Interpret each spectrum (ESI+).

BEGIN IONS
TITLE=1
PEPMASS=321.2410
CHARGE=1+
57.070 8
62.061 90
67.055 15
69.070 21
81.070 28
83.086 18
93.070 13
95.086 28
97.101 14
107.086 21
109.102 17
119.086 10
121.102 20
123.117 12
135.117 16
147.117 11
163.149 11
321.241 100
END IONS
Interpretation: Composition C18H34NaO3+; not identified further. Eluted at 5.6 min.
Fragment ions: 57.070 C4H9+ | 67.055 C5H7+ | 69.070 C5H9+ | 81.070 C6H9+ | 83.086 C6H11+ | 93.070 C7H9+ | 95.086 C7H11+ | 97.101 C7H13+ | 107.086 C8H11+ | 109.102 C8H13+ | 119.086 C9H11+ | 121.102 C9H13+ | 123.117 C9H15+ | 135.117 C10H15+ | 147.117 C11H15+ | 163.149 C12H19+ | 321.241 precursor
Ranked candidates for C18H34O3 [M+Na]+: FA 18:1+1O, CCCCCCCCC1OC1CCCCCCCC(=O)O 0.28 | something else 0.72

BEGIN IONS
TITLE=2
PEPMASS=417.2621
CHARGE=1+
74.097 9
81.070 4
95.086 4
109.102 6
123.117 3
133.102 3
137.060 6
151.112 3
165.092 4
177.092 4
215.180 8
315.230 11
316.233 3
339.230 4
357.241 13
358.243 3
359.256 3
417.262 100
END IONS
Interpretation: Tentative composition C23H38NaO5+. Eluted at 5.6 min.
Fragment ions: 81.070 C6H9+ | 95.086 C7H11+ | 109.102 C8H13+ | 123.117 C9H15+ | 133.102 C10H13+ | 137.060 C8H9O2+ | 151.112 C10H15O+ | 165.092 C10H13O2+ | 177.092 C11H13O2+ | 215.180 C16H23+ | 315.230 C19H32NaO2+ | 339.230 C21H32NaO2+ (C2H6O3 lost) | 357.241 C21H34NaO3+ (C2H4O2 lost) | 359.256 C21H36NaO3+ (C2H2O2 lost) | 417.262 precursor

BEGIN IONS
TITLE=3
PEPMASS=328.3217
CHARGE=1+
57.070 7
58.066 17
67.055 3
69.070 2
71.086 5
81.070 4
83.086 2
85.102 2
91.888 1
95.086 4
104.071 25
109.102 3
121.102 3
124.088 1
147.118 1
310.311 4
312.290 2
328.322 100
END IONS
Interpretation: Likely carboxymethyl-hexadecyl-dimethylazanium, CCCCCCCCCCCCCCCC[N+](C)(C)CC(=O)[O-] or a close isomer (C20H41NO2, [M+H]+). Class: Carboxylic acids and derivatives. Eluted at 5.6 min.
Fragment ions: 57.070 C4H9+ | 58.066 C3H8N+ | 67.055 C5H7+ | 69.070 C5H9+ | 71.086 C5H11+ | 81.070 C6H9+ | 83.086 C6H11+ | 85.102 C6H13+ | 95.086 C7H11+ | 104.071 C4H10NO2+ | 109.102 C8H13+ | 121.102 C9H13+ | 147.118 C11H15+ | 310.311 C20H40NO+ (H2O lost) | 312.290 C19H38NO2+ (CH4 lost) | 328.322 precursor
Ranked candidates for C20H41NO2 [M+H]+: carboxymethyl-hexadecyl-dimethylazanium, CCCCCCCCCCCCCCCC[N+](C)(C)CC(=O)[O-] 0.74 | something else 0.26

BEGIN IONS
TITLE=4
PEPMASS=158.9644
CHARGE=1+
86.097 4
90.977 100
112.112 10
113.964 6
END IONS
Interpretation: Reads as inorganic or metal-containing ion. A better scan would help confirm this. Eluted at 5.6 min.

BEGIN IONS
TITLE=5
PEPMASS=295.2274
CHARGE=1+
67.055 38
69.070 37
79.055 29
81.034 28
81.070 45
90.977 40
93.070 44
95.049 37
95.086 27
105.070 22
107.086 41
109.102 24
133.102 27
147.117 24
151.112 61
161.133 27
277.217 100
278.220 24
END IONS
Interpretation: Ion C18H31O3+, likely [M+H]+ of C18H30O3; structure open. Class: Fatty Acyls. Eluted at 5.6 min.
Fragment ions: 67.055 C5H7+ | 69.070 C5H9+ | 79.055 C6H7+ | 81.034 C5H5O+ | 81.070 C6H9+ | 93.070 C7H9+ | 95.049 C6H7O+ | 95.086 C7H11+ | 105.070 C8H9+ | 107.086 C8H11+ | 109.102 C8H13+ | 133.102 C10H13+ | 147.117 C11H15+ | 151.112 C10H15O+ | 161.133 C12H17+ | 277.217 C18H29O2+ (H2O lost)

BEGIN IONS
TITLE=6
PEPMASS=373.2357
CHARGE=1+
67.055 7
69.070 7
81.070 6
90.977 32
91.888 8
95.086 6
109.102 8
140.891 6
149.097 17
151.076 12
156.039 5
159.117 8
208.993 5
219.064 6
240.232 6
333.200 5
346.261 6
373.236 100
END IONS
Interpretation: Composition C21H34NaO4+; not identified further. This ion alone may not settle the call. Eluted at 5.6 min.

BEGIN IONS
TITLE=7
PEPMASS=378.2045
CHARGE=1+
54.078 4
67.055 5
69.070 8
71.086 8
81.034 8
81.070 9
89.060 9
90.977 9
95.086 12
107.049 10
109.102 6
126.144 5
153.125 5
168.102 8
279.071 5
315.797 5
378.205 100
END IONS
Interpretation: [M+Na]+ of C22H29NO3; a weak lead is CC(C)CNC(=O)C=CC=CC=CCCCCc1ccc2c(c1)OCO2 or something close to it. Class: Benzodioxoles. This ion alone may not settle the call. Eluted at 5.7 min.
Fragment ions: 67.055 C5H7+ | 69.070 C5H9+ | 71.086 C5H11+ | 81.034 C5H5O+ | 81.070 C6H9+ | 95.086 C7H11+ | 107.049 C7H7O+ | 109.102 C8H13+ | 153.125 C8H18NaO+ | 168.102 C9H14NO2+ | 378.205 precursor

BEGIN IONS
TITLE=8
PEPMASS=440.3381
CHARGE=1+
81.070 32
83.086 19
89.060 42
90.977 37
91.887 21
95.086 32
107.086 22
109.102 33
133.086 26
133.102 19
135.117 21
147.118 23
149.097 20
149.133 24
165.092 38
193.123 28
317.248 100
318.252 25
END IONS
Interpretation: Tentative composition C25H46NO5+. This spectrum alone may not be enough to confirm it. Eluted at 5.7 min.
Fragment ions: 81.070 C6H9+ | 83.086 C6H11+ | 95.086 C7H11+ | 107.086 C8H11+ | 109.102 C8H13+ | 133.102 C10H13+ | 135.117 C10H15+ | 147.118 C11H15+ | 149.097 C10H13O+ | 149.133 C11H17+ | 165.092 C10H13O2+ | 193.123 C12H17O2+

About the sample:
Sample origin: Homo sapiens
Mass spectrometer: Q Exactive
Sample metadata: treatment: vegan diet; material: feces; extract: methanol-water (1:1); method: Q Exactive, C18 reverse phase, positive mode; material form: lyophilized
Data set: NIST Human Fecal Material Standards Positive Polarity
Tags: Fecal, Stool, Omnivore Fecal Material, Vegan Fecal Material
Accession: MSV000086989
